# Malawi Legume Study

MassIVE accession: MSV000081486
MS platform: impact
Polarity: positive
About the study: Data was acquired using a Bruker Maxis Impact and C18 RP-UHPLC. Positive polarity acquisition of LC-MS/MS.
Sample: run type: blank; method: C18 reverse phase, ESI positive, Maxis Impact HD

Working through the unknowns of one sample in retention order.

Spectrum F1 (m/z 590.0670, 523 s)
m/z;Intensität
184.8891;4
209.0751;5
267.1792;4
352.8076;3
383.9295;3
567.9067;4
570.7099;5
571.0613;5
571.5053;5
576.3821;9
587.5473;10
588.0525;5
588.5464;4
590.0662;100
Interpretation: Likely inorganic or metal-containing ion. This scan alone may not settle the call.

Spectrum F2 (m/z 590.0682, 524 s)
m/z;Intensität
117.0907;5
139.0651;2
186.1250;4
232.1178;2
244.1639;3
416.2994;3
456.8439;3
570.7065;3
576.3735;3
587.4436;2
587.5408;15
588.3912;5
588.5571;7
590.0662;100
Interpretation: Likely inorganic or metal-containing ion. This scan alone may not settle the call.

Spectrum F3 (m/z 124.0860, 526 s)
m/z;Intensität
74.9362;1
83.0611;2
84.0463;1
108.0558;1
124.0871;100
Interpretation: Tentative composition C6H10N3+. This scan alone may not settle the call.
Assigned peaks: 83.0611 C4H7N2+ loss of C2H3N; 108.0558 C5H6N3+ loss of CH4; 124.0871 precursor

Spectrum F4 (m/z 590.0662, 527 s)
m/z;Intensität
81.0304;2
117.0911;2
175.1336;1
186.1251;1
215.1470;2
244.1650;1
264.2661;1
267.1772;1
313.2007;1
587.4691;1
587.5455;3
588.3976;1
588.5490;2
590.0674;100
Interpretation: Likely inorganic or metal-containing ion. This scan alone may not settle the call.

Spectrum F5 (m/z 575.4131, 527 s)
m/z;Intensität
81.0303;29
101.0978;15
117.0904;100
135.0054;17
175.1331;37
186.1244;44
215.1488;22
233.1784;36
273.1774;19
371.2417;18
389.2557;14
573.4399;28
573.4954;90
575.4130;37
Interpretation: No confident match or formula.

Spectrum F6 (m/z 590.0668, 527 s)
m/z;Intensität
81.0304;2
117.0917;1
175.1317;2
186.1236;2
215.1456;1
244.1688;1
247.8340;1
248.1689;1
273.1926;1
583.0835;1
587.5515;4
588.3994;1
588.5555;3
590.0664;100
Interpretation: Likely inorganic or metal-containing ion. This scan alone may not settle the call.

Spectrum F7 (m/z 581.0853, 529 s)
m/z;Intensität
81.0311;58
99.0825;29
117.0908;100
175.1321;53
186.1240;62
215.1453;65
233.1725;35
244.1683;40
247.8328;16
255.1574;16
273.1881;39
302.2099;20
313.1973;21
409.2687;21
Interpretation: Unassigned.

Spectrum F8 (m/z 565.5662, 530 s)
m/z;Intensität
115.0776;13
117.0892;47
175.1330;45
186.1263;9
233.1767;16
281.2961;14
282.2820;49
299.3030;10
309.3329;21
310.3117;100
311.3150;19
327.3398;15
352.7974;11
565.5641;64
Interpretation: [M+H]+ of C36H72N2O2; probably N-[2-(hexadecanoylamino)ethyl]octadecanamide, CCCCCCCCCCCCCCCCCC(=O)NCCNC(=O)CCCCCCCCCCCCCCC or a near isomer.

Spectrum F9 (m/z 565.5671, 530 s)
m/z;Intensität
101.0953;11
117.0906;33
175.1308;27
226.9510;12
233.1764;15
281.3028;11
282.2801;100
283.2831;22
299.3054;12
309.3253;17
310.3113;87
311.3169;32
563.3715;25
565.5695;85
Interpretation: Tentative composition C36H73N2O2+.
Candidates for C36H72N2O2 [M+H]+, with the chance of each: 0.20 N-[2-(hexadecanoylamino)ethyl]octadecanamide, CCCCCCCCCCCCCCCCCC(=O)NCCNC(=O)CCCCCCCCCCCCCCC; 0.10 N-[4-(hexadecanoylamino)butyl]hexadecanamide, CCCCCCCCCCCCCCCC(=O)NCCCCNC(=O)CCCCCCCCCCCCCCC; 0.70 not listed
Assigned peaks: 101.0953 C6H13O+; 117.0906 C6H13O2+; 282.2801 C18H36NO+; 299.3054 C18H39N2O+; 309.3253 C20H41N2+; 310.3113 C20H40NO+; 565.5695 precursor

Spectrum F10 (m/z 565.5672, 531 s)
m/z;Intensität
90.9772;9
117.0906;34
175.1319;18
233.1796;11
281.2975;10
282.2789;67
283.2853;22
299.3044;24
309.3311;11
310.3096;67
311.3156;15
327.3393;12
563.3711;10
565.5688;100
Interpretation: Tentative composition C36H73N2O2+.
Candidates for C36H72N2O2 [M+H]+, with the chance of each: 0.32 N-[2-(hexadecanoylamino)ethyl]octadecanamide, CCCCCCCCCCCCCCCCCC(=O)NCCNC(=O)CCCCCCCCCCCCCCC; 0.09 N-[4-(hexadecanoylamino)butyl]hexadecanamide, CCCCCCCCCCCCCCCC(=O)NCCCCNC(=O)CCCCCCCCCCCCCCC; 0.59 not listed
Assigned peaks: 117.0906 C6H13O2+; 281.2975 C18H37N2+; 282.2789 C18H36NO+; 299.3044 C18H39N2O+; 310.3096 C20H40NO+; 327.3393 C20H43N2O+; 565.5688 precursor

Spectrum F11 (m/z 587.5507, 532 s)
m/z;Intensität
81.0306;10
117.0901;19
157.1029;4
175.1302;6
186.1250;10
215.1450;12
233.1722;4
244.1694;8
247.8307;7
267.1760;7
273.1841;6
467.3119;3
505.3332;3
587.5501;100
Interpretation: Ion formula C36H72N2NaO2+; adduct and structure open. Another ion of the same compound would help confirm this.

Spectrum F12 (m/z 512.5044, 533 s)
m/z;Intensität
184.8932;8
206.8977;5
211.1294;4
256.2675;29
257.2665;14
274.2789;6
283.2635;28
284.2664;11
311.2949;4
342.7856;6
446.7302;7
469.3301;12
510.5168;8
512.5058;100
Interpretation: Tentative composition C32H66NO3+.

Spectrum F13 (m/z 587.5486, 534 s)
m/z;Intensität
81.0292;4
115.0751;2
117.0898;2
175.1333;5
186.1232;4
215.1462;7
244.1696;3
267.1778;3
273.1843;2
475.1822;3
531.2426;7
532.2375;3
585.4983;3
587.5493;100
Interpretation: Ion formula C36H72N2NaO2+; adduct and structure open. Another ion of the same compound would help confirm this.

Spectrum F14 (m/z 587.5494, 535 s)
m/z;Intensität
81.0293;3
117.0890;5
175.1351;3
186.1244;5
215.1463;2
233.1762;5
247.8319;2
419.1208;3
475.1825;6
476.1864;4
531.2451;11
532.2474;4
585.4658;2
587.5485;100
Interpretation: Ion formula C36H72N2NaO2+; adduct and structure open. Another ion of the same compound would help confirm this.

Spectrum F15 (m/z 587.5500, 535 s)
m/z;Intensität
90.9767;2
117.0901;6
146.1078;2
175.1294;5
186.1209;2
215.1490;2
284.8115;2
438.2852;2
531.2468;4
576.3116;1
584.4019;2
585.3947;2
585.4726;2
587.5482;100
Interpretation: Ion formula C36H72N2NaO2+; adduct and structure open. Another ion of the same compound would help confirm this.

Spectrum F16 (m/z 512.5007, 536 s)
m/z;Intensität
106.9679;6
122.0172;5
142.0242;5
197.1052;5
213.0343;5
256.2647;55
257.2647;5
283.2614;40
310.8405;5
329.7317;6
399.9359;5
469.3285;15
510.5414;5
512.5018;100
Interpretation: Tentative composition C32H66NO3+. This scan alone may not settle the call.
Assigned peaks: 256.2647 C16H34NO+; 283.2614 C18H35O2+; 512.5018 precursor

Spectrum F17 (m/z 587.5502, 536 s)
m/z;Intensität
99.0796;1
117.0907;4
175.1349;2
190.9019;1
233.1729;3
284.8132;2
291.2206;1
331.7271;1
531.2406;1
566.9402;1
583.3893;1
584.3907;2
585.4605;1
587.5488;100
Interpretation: Ion formula C36H72N2NaO2+; adduct and structure open. Another ion of the same compound would help confirm this.

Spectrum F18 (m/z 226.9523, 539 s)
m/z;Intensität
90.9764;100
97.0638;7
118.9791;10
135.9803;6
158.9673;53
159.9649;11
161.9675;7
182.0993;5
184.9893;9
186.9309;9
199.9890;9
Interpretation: Likely inorganic or metal-containing ion.

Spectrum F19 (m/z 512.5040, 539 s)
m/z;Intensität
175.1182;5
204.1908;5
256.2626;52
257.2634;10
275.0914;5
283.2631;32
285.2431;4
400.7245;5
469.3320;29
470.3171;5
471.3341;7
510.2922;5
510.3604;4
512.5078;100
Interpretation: Tentative composition C32H66NO3+.
Assigned peaks: 256.2626 C16H34NO+; 283.2631 C18H35O2+; 285.2431 C17H33O3+; 512.5078 precursor

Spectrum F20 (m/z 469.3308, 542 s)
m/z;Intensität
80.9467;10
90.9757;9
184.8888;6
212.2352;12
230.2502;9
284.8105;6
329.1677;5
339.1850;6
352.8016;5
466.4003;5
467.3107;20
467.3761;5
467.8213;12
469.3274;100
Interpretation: Tentative composition C28H46NaO4+. Another ion of the same compound would help confirm this.

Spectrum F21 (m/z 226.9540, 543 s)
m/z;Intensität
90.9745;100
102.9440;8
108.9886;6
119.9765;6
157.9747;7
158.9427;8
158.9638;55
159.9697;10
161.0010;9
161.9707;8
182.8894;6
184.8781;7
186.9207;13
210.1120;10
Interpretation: Likely inorganic or metal-containing ion.

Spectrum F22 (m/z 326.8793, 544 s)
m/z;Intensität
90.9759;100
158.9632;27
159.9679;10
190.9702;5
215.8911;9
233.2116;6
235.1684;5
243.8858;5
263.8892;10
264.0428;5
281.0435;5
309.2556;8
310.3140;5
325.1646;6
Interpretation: Reads as salt cluster ion (C2H4O4Cl2F3Na3K+). This scan alone may not settle the call.

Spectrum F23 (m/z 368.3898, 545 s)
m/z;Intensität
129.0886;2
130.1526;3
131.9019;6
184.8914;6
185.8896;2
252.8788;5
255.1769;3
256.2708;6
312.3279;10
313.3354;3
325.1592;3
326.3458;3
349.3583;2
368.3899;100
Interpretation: Tentative composition C24H50NO+. This scan alone may not settle the call.

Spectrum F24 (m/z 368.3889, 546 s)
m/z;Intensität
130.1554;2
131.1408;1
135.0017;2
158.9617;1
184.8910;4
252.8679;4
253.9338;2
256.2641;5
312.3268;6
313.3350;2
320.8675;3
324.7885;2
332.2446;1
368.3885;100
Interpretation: Tentative composition C24H50NO+.

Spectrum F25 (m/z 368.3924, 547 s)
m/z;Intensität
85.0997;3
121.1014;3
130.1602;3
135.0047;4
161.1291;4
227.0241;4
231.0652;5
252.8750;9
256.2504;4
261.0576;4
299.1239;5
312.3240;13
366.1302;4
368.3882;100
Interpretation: Fragments with one fitting formula: 130.1602 C8H20N+, 121.1014 C9H13+.

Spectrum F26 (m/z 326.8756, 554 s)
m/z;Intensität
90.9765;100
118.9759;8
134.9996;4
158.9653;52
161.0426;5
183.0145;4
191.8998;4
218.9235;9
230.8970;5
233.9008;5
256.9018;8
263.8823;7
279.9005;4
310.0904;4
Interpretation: Reads as salt cluster ion (C2H6O6Cl2Na4K+).

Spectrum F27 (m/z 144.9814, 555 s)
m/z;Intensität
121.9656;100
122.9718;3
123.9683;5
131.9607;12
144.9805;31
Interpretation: Likely inorganic or metal-containing ion.

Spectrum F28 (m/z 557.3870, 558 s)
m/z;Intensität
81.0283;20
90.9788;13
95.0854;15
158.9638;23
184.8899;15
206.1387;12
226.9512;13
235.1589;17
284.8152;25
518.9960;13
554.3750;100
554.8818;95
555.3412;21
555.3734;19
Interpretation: Fragments with one fitting formula: 95.0854 C7H11+.

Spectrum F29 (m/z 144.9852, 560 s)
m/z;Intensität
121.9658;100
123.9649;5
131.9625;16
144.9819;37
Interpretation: Tentative composition C5H2N2NaS+. Much of the strong signal is not assigned to this ion.
